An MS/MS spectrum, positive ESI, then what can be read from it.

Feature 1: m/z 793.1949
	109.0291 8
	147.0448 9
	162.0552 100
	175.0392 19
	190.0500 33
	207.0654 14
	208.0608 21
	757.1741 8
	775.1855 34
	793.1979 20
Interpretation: The ion is C37H38NaO18+. A better scan would help confirm this. Some main peaks are unassigned, so the spectrum may be mixed. Retention 267 s.

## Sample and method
Source: Mus musculus
Mass spectrometer: Q Exactive
Preparation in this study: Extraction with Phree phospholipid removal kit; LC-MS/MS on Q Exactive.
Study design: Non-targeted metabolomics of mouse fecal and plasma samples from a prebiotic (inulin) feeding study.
This injection: extract: Phree phospholipid removal kit; treatment: inulin prebiotic
Dataset: Plasma and Fecal Samples
